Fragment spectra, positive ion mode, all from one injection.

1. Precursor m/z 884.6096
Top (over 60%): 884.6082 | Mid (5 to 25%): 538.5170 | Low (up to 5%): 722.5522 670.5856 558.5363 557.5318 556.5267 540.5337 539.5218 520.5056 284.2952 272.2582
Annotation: Tentatively the lipid Hex2Cer 34:1;O2 (C46H87NO13, [M+Na]+). This ion alone may not settle the call. Elutes at 9.3 min.
Assigned peaks: 272.2582 C16H34NO2+; 284.2952 C18H38NO+; 520.5056 C32H67NNaO2+; 538.5170 C34H68NO3+; 540.5337 C34H70NO3+; 722.5522 C40H77NNaO8+ (C6H10O5 lost); 884.6082 C46H87NNaO13+ (precursor)

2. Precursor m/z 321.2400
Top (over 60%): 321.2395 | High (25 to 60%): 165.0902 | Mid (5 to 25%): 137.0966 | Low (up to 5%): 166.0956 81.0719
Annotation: Best ion formula, uncertain: C18H34NaO3+. A better scan would help confirm this. Elutes at 7.2 min.

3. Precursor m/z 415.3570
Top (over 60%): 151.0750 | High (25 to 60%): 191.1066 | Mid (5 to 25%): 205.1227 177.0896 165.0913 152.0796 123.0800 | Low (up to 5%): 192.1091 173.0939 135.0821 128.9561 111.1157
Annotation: Likely formula C28H46O2 ([M+H]+, ion C28H47O2+). Elutes at 8.5 min.
Structure candidates for C28H46O2 [M+H]+, most likely first: CC(C)=CCCC(C)CCCC(C)CCCC1(C)CCc2cc(O)c(C)c(C)c2O1: 0.28; CC(C)=CCCC(C)CCCC(C)CCCC1(C)CCc2c(C)c(O)cc(C)c2O1: 0.13; something else: 0.59
Assigned peaks: 123.0800 C8H11O+; 151.0750 C9H11O2+; 165.0913 C10H13O2+; 191.1066 C12H15O2+; 205.1227 C13H17O2+

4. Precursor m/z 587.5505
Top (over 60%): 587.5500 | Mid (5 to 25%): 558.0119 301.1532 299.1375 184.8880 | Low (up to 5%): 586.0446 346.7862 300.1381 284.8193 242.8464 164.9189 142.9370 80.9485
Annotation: The ion is C36H72N2NaO2+. This ion alone may not settle the call. Elutes at 9.4 min.

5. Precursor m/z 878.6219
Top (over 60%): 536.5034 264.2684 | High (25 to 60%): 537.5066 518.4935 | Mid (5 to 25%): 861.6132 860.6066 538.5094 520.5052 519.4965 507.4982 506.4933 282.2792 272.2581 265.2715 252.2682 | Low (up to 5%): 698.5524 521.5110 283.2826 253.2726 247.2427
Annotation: Tentatively the lipid Hex2Cer 34:1;O3 (C46H87NO14, [M+H]+). Elutes at 9.2 min.
Assigned peaks: 252.2682 C17H34N+; 264.2684 C18H34N+; 272.2581 C16H34NO2+; 282.2792 C18H36NO+; 506.4933 C33H64NO2+; 518.4935 C34H64NO2+; 536.5034 C34H66NO3+; 860.6066 C46H86NO13+ (H2O lost)

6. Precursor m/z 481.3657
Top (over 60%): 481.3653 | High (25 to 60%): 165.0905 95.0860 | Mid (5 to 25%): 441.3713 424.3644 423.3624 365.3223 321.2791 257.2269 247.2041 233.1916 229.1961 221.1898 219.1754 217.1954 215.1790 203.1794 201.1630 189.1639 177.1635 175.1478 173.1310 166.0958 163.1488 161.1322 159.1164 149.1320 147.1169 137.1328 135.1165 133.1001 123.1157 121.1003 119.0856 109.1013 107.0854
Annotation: Likely formula C30H50O3 ([M+Na]+, ion C30H50NaO3+). Elutes at 7.3 min.
Assigned peaks: 95.0860 C7H11+; 107.0854 C8H11+; 109.1013 C8H13+; 119.0856 C9H11+; 121.1003 C9H13+; 123.1157 C9H15+; 133.1001 C10H13+; 135.1165 C10H15+; 137.1328 C10H17+; 147.1169 C11H15+; 149.1320 C11H17+; 159.1164 C12H15+; 161.1322 C12H17+; 163.1488 C12H19+; 165.0905 C10H13O2+; 175.1478 C13H19+; 177.1635 C13H21+; 189.1639 C14H21+; 201.1630 C15H21+; 203.1794 C15H23+; 215.1790 C16H23+; 217.1954 C16H25+; 221.1898 C15H25O+; 257.2269 C19H29+; 321.2791 C21H37O2+ (C9H13NaO lost); 423.3624 C30H47O+ (H3NaO2 lost); 441.3713 C30H49O2+ (HNaO lost); 481.3653 C30H50NaO3+ (precursor)

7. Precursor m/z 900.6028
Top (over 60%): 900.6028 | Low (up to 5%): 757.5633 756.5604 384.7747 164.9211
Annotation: The ion is C46H87NNaO14+. This ion alone may not settle the call. Elutes at 9.2 min.

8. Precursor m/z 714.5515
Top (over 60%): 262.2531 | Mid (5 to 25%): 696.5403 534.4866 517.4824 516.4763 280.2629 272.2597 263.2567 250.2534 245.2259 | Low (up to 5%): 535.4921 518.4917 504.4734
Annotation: Tentatively the lipid HexCer 34:2;O3 (C40H75NO9, [M+H]+). Elutes at 9.2 min.
Assigned peaks: 245.2259 C18H29+; 250.2534 C17H32N+; 262.2531 C18H32N+; 280.2629 C18H34NO+; 516.4763 C34H62NO2+ (C6H14O7 lost); 518.4917 C34H64NO2+ (C6H12O7 lost); 534.4866 C34H64NO3+ (C6H12O6 lost); 696.5403 C40H74NO8+ (H2O lost)

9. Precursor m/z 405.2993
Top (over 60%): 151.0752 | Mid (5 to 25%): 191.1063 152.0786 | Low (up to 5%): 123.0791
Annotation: The ion is C25H41O4+. A better scan would help confirm this. Elutes at 7.4 min.
Structure candidates for C25H40O4 [M+H]+, most likely first: 11'-Carboxy-gamma-chromanol, Cc1c(O)cc2c(c1C)OC(C)(CCCC(C)CCCC(C)CCC(=O)O)CC2: 0.17; something else: 0.83
Assigned peaks: 151.0752 C9H11O2+; 191.1063 C12H15O2+

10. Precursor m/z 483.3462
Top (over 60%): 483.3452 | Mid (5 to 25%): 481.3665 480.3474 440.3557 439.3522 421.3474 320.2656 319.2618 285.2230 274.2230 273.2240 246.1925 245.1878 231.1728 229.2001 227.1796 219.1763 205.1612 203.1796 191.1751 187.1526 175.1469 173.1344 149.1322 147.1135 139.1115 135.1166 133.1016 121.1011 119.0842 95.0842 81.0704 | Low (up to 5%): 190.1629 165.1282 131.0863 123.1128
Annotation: Best ion formula, uncertain: C31H47O4+. Elutes at 7.4 min.

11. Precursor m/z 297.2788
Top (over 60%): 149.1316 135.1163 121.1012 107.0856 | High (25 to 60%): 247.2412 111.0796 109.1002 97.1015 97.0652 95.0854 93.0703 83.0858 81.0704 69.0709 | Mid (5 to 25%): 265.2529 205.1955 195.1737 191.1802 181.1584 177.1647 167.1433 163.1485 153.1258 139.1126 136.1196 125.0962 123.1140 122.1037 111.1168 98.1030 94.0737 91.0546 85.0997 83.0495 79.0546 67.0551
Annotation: Likely formula C19H36O2 ([M+H]+, ion C19H37O2+). Elutes at 7.9 min.
Assigned peaks: 67.0551 C5H7+; 79.0546 C6H7+; 81.0704 C6H9+; 83.0495 C5H7O+; 83.0858 C6H11+; 91.0546 C7H7+; 93.0703 C7H9+; 95.0854 C7H11+; 97.0652 C6H9O+; 97.1015 C7H13+; 107.0856 C8H11+ (C11H26O2 lost); 109.1002 C8H13+ (C11H24O2 lost); 111.0796 C7H11O+ (C12H26O lost); 111.1168 C8H15+ (C11H22O2 lost); 121.1012 C9H13+ (C10H24O2 lost); 125.0962 C8H13O+ (C11H24O lost); 135.1163 C10H15+ (C9H22O2 lost); 149.1316 C11H17+ (C8H20O2 lost); 163.1485 C12H19+ (C7H18O2 lost); 167.1433 C11H19O+ (C8H18O lost); 181.1584 C12H21O+ (C7H16O lost); 195.1737 C13H23O+ (C6H14O lost); 247.2412 C18H31+ (CH6O2 lost); 265.2529 C18H33O+ (CH4O lost)

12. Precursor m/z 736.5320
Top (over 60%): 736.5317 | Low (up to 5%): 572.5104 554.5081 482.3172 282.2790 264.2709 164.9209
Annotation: The ion is C40H75NNaO9+. This ion alone may not settle the call. Elutes at 9.2 min.

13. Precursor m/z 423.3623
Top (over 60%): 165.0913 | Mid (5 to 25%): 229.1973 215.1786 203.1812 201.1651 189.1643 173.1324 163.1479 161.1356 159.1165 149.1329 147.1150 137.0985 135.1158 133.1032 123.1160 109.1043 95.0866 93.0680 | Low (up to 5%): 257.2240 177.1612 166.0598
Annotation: The ion is C30H47O+. This ion alone may not settle the call. Some main peaks are unassigned, so the spectrum may be mixed. Elutes at 7.3 min.

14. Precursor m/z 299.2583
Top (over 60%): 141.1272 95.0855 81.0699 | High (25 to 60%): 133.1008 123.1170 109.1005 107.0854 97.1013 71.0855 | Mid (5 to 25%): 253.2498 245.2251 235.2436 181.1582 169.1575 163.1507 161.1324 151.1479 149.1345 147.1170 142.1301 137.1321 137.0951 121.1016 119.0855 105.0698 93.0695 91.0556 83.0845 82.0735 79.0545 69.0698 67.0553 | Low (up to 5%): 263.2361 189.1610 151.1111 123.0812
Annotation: [M+H]+ of C18H34O3; best candidate, uncertain: 10-Oxooctadecanoic acid, CCCCCCCCC(=O)CCCCCCCCC(=O)O. Elutes at 7.2 min.
Structure candidates for C18H34O3 [M+H]+, most likely first: 10-Oxooctadecanoic acid, CCCCCCCCC(=O)CCCCCCCCC(=O)O: 0.65; something else: 0.35
Assigned peaks: 69.0698 C5H9+; 71.0855 C5H11+; 79.0545 C6H7+; 81.0699 C6H9+; 83.0845 C6H11+; 93.0695 C7H9+; 95.0855 C7H11+; 97.1013 C7H13+; 105.0698 C8H9+ (C10H26O3 lost); 107.0854 C8H11+ (C10H24O3 lost); 109.1005 C8H13+ (C10H22O3 lost); 119.0855 C9H11+ (C9H24O3 lost); 121.1016 C9H13+ (C9H22O3 lost); 123.0812 C8H11O+ (C10H24O2 lost); 123.1170 C9H15+ (C9H20O3 lost); 133.1008 C10H13+ (C8H22O3 lost); 137.0951 C9H13O+ (C9H22O2 lost); 137.1321 C10H17+ (C8H18O3 lost); 141.1272 C9H17O+ (C9H18O2 lost); 147.1170 C11H15+ (C7H20O3 lost); 151.1111 C10H15O+ (C8H20O2 lost); 151.1479 C11H19+ (C7H16O3 lost); 161.1324 C12H17+ (C6H18O3 lost); 169.1575 C11H21O+ (C7H14O2 lost); 181.1582 C12H21O+ (C6H14O2 lost); 245.2251 C18H29+ (3 H2O lost); 263.2361 C18H31O+ (2 H2O lost)

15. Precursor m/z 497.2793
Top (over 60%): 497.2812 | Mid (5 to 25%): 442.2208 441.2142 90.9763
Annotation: The ion is C28H43NaO4P+. This ion alone may not settle the call. Elutes at 7.8 min.

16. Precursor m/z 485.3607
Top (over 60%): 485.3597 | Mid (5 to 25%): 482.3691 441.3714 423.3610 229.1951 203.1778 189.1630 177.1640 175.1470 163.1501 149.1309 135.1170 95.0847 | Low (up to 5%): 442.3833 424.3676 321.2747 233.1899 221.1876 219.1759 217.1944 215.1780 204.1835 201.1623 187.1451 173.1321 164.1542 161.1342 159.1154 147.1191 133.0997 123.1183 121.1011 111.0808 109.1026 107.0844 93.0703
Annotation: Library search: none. No confident formula. Neutral losses: CO2 to 441.3714. Small ions: 173.1321 C13H17+, 135.1170 C10H15+, 121.1011 C9H13+. Elutes at 7.2 min.

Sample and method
Sample origin: Homo sapiens
Acquired on: maXis
Preparation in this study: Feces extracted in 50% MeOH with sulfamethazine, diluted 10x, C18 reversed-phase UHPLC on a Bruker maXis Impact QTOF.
Method: C18 RP-UHPLC, Bruker maXis Impact
Material: feces
Extract: 50% methanol
Clinical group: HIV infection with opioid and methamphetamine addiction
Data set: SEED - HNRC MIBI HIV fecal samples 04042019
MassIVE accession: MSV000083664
